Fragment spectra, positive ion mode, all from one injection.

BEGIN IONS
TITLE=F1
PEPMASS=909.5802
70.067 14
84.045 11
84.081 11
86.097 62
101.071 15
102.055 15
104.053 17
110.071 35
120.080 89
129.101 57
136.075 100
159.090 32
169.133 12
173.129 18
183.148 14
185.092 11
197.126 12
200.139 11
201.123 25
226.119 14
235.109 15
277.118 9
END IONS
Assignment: Low-mass fragments fit 102.055 C4H8NO2+, 101.071 C4H9N2O+, 86.097 C5H12N+, 84.081 C5H10N+, 84.045 C4H6NO+. Commonly read as 86.097 (leucine or isoleucine immonium), though other structures fit. Elutes at 5.2 min.

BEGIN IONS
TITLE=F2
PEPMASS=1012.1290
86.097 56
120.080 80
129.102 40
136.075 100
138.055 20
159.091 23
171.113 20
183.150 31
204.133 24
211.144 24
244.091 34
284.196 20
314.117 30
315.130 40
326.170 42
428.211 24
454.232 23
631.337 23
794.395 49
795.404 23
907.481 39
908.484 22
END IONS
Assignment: Low-mass fragments fit 138.055 C7H8NO2+, 86.097 C5H12N+. Commonly read as 86.097 (leucine or isoleucine immonium), though other structures fit. Elutes at 5.2 min.

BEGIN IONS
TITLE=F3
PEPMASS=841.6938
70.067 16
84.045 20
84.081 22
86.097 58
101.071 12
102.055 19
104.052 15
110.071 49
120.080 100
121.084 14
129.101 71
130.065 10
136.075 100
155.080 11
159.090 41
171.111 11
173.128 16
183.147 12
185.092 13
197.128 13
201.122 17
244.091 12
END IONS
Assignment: Low-mass fragments fit 130.065 C9H8N+, 102.055 C4H8NO2+, 101.071 C4H9N2O+, 86.097 C5H12N+, 84.081 C5H10N+. Commonly read as 86.097 (leucine or isoleucine immonium), 84.081 (lysine or pipecolate immonium), though other structures fit. Elutes at 5.2 min.

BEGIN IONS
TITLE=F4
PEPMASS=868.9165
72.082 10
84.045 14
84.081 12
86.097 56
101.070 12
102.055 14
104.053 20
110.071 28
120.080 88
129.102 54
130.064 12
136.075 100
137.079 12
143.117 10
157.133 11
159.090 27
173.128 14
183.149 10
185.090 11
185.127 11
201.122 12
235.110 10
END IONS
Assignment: Low-mass fragments fit 130.064 C9H8N+, 102.055 C4H8NO2+, 101.070 C4H9N2O+, 86.097 C5H12N+, 84.081 C5H10N+, 84.045 C4H6NO+. Commonly read as 86.097 (leucine or isoleucine immonium), though other structures fit. Elutes at 5.2 min.

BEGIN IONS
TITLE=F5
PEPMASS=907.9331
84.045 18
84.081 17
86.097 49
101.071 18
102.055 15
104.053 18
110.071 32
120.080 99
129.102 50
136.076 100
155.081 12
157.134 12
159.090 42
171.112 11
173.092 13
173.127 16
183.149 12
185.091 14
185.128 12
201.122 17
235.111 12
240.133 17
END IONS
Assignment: Low-mass fragments fit 157.134 C8H17N2O+, 102.055 C4H8NO2+, 101.071 C4H9N2O+, 86.097 C5H12N+, 84.081 C5H10N+. Commonly read as 86.097 (leucine or isoleucine immonium), 84.081 (lysine or pipecolate immonium), though other structures fit. Elutes at 5.2 min.

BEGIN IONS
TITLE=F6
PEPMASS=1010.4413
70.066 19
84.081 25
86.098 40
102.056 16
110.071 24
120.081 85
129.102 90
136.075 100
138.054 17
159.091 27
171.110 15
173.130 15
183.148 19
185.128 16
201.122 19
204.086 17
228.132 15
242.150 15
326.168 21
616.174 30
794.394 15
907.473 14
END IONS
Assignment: Low-mass fragments fit 84.081 C5H10N+, 70.066 C4H8N+. Commonly read as 84.081 (lysine or pipecolate immonium), 70.066 (proline immonium), though other structures fit. Elutes at 5.3 min.

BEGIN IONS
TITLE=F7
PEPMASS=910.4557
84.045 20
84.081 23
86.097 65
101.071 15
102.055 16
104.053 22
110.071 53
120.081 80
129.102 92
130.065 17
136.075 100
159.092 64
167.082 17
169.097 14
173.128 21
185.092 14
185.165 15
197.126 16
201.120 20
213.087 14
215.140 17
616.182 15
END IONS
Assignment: Low-mass fragments fit 130.065 C9H8N+, 102.055 C4H8NO2+, 101.071 C4H9N2O+, 86.097 C5H12N+, 84.081 C5H10N+, 84.045 C4H6NO+. Commonly read as 130.065 (indole methylene), 86.097 (leucine or isoleucine immonium), 84.081 (lysine or pipecolate immonium), though other structures fit. Elutes at 5.3 min.

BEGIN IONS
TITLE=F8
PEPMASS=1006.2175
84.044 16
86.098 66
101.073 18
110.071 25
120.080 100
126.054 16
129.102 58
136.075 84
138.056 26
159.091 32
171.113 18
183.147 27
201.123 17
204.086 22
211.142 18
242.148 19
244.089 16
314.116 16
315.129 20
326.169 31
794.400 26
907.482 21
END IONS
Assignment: Low-mass fragments fit 84.044 C4H6NO+. Commonly read as 84.044 (glutamate or glutamine fragment), though other structures fit. Elutes at 5.2 min.

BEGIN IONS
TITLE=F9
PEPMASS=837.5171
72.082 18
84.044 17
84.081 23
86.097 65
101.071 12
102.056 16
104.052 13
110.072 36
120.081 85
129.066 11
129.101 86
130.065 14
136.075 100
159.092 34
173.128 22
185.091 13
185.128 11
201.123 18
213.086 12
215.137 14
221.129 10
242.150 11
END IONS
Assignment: Low-mass fragments fit 130.065 C9H8N+, 102.056 C4H8NO2+, 101.071 C4H9N2O+, 86.097 C5H12N+, 84.081 C5H10N+, 84.044 C4H6NO+. Commonly read as 86.097 (leucine or isoleucine immonium), 84.081 (lysine or pipecolate immonium), 84.044 (glutamate or glutamine fragment), though other structures fit. Elutes at 5.2 min.

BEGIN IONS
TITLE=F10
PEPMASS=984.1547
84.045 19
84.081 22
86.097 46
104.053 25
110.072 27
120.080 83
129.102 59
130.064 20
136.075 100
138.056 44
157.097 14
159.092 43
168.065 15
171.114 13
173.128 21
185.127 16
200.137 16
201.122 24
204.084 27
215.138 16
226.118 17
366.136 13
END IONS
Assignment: Low-mass fragments fit 138.056 C7H8NO2+, 86.097 C5H12N+, 84.081 C5H10N+, 84.045 C4H6NO+. Commonly read as 86.097 (leucine or isoleucine immonium), 84.081 (lysine or pipecolate immonium), 84.045 (glutamate or glutamine fragment), though other structures fit. Elutes at 5.2 min.

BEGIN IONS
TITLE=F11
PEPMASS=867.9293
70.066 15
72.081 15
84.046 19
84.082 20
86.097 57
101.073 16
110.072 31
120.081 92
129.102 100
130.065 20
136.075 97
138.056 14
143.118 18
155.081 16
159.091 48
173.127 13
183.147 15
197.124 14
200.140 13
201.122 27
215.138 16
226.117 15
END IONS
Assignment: Low-mass fragments fit 143.118 C7H15N2O+, 130.065 C9H8N+, 86.097 C5H12N+, 72.081 C4H10N+. Commonly read as 130.065 (indole methylene), 86.097 (leucine or isoleucine immonium), though other structures fit. Elutes at 5.4 min.

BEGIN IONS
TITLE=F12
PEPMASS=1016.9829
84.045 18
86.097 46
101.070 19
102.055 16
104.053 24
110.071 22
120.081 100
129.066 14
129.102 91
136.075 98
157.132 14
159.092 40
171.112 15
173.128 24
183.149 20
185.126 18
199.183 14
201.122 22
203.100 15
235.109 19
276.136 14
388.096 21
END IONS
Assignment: Low-mass fragments fit 102.055 C4H8NO2+, 101.070 C4H9N2O+, 86.097 C5H12N+, 84.045 C4H6NO+. Commonly read as 86.097 (leucine or isoleucine immonium), 84.045 (glutamate or glutamine fragment), though other structures fit. Elutes at 5.2 min.

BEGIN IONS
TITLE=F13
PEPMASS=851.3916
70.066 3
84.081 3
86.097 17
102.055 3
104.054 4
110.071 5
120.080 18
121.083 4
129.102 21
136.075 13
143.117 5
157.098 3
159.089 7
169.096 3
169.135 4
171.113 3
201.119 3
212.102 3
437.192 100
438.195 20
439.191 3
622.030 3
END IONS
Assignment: Low-mass fragments fit 110.071 C5H8N3+, 86.097 C5H12N+. Commonly read as 86.097 (leucine or isoleucine immonium), though other structures fit. Elutes at 5.6 min.

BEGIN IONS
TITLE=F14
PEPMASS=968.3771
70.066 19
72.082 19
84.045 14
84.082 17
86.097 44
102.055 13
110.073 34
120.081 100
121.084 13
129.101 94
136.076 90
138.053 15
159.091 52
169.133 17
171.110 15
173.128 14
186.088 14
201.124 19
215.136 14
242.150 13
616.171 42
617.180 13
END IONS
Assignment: Low-mass fragments fit 102.055 C4H8NO2+, 86.097 C5H12N+, 84.045 C4H6NO+, 70.066 C4H8N+. Commonly read as 86.097 (leucine or isoleucine immonium), 70.066 (proline immonium), though other structures fit. Elutes at 5.3 min.

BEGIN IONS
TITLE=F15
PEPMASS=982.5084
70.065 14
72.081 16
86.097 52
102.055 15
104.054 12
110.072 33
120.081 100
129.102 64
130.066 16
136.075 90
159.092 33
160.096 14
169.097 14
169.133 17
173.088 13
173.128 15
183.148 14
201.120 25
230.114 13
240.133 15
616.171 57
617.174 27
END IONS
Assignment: Best ion formula, uncertain: C50H68N11O10+. Elutes at 5.3 min.
Peak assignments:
  240.133: C11H18N3O3+
  183.148: C10H19N2O+
  169.133: C9H17N2O+
  169.097: C8H13N2O2+
  102.055: C4H8NO2+
  86.097: C5H12N+
  72.081: C4H10N+
  70.065: C4H8N+

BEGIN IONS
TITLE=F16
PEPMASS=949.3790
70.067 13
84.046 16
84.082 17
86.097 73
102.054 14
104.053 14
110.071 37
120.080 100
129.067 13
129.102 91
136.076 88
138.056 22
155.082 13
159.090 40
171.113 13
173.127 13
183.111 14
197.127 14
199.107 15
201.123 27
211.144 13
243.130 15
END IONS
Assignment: Low-mass fragments fit 102.054 C4H8NO2+, 86.097 C5H12N+. Commonly read as 86.097 (leucine or isoleucine immonium), though other structures fit. Elutes at 5.2 min.

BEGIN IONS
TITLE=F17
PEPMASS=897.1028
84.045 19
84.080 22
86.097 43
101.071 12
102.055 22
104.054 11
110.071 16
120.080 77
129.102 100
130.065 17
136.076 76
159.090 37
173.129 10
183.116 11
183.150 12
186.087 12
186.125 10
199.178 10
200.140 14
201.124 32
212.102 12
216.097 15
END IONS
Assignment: Low-mass fragments fit 130.065 C9H8N+, 102.055 C4H8NO2+, 101.071 C4H9N2O+, 86.097 C5H12N+, 84.080 C5H10N+, 84.045 C4H6NO+. Commonly read as 130.065 (indole methylene), 84.080 (lysine or pipecolate immonium), 84.045 (glutamate or glutamine fragment), though other structures fit. Elutes at 5.5 min.

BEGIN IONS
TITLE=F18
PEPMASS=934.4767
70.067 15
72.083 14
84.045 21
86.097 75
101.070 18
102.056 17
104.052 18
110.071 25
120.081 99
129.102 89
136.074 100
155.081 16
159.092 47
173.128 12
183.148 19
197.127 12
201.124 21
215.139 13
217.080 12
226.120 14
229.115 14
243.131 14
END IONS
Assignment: Low-mass fragments fit 101.070 C4H9N2O+, 86.097 C5H12N+, 84.045 C4H6NO+. Commonly read as 86.097 (leucine or isoleucine immonium), 84.045 (glutamate or glutamine fragment), though other structures fit. Elutes at 5.1 min.

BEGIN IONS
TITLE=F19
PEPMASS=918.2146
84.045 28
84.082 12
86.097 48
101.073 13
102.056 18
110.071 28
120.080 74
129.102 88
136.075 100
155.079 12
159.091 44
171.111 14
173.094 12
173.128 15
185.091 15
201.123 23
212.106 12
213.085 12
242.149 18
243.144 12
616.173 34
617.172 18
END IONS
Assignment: Low-mass fragments fit 86.097 C5H12N+, 84.045 C4H6NO+. Commonly read as 86.097 (leucine or isoleucine immonium), 84.045 (glutamate or glutamine fragment), though other structures fit. Elutes at 5.3 min.

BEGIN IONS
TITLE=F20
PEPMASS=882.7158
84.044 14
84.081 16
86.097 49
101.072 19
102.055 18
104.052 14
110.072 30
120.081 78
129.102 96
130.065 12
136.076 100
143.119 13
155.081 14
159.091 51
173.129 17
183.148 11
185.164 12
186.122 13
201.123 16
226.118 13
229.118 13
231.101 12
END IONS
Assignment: Low-mass fragments fit 130.065 C9H8N+, 102.055 C4H8NO2+, 86.097 C5H12N+, 84.081 C5H10N+, 84.044 C4H6NO+. Commonly read as 86.097 (leucine or isoleucine immonium), 84.081 (lysine or pipecolate immonium), though other structures fit. Elutes at 5.2 min.

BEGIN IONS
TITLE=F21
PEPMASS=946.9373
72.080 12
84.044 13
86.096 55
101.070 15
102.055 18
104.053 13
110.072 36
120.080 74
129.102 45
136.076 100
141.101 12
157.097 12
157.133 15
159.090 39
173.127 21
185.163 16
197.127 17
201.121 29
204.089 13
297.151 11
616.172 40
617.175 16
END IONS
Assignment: Low-mass fragments fit 102.055 C4H8NO2+, 101.070 C4H9N2O+, 86.096 C5H12N+, 84.044 C4H6NO+, 72.080 C4H10N+. Commonly read as 86.096 (leucine or isoleucine immonium), though other structures fit. Elutes at 5.3 min.

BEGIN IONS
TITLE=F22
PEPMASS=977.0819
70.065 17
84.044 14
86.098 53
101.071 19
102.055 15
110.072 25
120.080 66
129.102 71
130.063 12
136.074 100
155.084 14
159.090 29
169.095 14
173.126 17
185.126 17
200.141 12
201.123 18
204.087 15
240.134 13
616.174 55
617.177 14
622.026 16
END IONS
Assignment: Low-mass fragments fit 102.055 C4H8NO2+, 101.071 C4H9N2O+, 84.044 C4H6NO+, 70.065 C4H8N+. Commonly read as 70.065 (proline immonium), though other structures fit. Elutes at 5.3 min.

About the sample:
Sample origin: Homo sapiens
Instrument: impact
Material: intestinal biopsy
Clinical group: inflammatory bowel disease
